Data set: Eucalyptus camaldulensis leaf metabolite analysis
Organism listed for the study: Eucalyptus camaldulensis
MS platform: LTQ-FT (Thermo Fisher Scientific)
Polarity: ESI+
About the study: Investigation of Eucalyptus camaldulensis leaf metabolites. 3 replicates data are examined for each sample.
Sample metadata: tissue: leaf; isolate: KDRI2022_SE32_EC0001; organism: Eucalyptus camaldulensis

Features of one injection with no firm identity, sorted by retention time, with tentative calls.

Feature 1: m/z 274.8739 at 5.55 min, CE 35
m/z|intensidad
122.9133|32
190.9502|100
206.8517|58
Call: Reads as inorganic or metal-containing ion. A better scan would help confirm this. (p = 0.78)

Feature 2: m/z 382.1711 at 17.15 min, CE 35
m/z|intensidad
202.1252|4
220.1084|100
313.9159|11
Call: [M+H]+ of C16H23N5O6; a weak lead is Zeatin-o-glucoside, CC(=CCNc1ncnc2nc[nH]c12)COC1OC(CO)C(O)C(O)C1O or something close to it. A better scan would help confirm this. (p = 0.56).
Possible structures for C16H23N5O6 [M+H]+ (probability): Zeatin-o-glucoside, CC(=CCNc1ncnc2nc[nH]c12)COC1OC(CO)C(O)C(O)C1O (56%); zeatin-7-N-glucoside, CC(=CCNc1ncnc2ncn(C3OC(CO)C(O)C(O)C3O)c12)CO (3%); other (41%)

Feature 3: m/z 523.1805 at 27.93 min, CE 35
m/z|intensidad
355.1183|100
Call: Ion formula probably C25H31O12+. (p = 0.51)

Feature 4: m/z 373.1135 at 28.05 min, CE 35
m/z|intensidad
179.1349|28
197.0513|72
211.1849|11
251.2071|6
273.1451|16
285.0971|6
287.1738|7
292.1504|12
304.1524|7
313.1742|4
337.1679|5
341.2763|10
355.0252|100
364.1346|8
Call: Ion formula probably C16H21O10+. Another ion of the same compound would help confirm this. Some main peaks are unassigned, so the spectrum may be mixed.

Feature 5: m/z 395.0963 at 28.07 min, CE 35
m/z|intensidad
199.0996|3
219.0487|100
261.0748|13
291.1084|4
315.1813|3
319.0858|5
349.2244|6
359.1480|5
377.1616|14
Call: Ion formula probably C16H20NaO10+. A better scan would help confirm this. (p = 0.75).
Possible structures for C16H20O10 [M+Na]+ (probability): O=C(OCC(O)COC1OC(C(=O)O)C(O)C(O)C1O)c1ccccc1 (20%); other (80%)

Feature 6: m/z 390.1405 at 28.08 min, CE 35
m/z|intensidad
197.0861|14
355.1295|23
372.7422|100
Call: Ion formula probably C16H24NO10+. Another ion of the same compound would help confirm this. Some main peaks are unassigned, so the spectrum may be mixed.

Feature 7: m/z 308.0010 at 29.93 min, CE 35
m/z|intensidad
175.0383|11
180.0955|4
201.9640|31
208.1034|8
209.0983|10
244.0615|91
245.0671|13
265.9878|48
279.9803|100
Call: Reads as inorganic or metal-containing ion. (p = 0.80)

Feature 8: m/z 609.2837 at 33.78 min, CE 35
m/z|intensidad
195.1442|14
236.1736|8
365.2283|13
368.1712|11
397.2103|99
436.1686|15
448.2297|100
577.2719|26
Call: Fragment formulas: 397.2103 C23H29N2O4+, 368.1712 C18H26NO7+. [M+H]+ of C33H40N2O9; best candidate, uncertain: Reserpine, COC(=O)C1C2CC3c4[nH]c5cc(OC)ccc5c4CCN3CC2CC(OC(=O)c2cc(OC)c(OC)c(OC)c2)C1OC. (p = 0.57).
Possible structures for C33H40N2O9 [M+H]+ (probability): Reserpine, COC(=O)C1C2CC3c4[nH]c5cc(OC)ccc5c4CCN3CC2CC(OC(=O)c2cc(OC)c(OC)c(OC)c2)C1OC (57%); other (43%)

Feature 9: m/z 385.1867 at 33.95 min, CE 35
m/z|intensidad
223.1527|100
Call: Ion formula probably C20H25N4O4+.

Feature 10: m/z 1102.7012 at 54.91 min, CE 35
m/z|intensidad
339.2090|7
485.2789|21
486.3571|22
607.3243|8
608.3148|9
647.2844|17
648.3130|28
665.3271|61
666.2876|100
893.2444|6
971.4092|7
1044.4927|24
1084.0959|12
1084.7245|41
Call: [M+H]+ of C60H92N8O11; a weak lead is Aureobasidin A, CCC(C)C1NC(=O)C2CCCN2C(=O)C(Cc2ccccc2)N(C)C(=O)C(Cc2ccccc2)NC(=O)C(C(C)C)N(C)C(=O)C(C(C)CC)OC(=O)C(C(C)(C)O)N(C)C(=O)C(CC(C)C)NC(=O)C(C(C)C)N(C)C1=O or something close to it. What was isolated is the M+1 isotope of that ion. (p = 0.53)
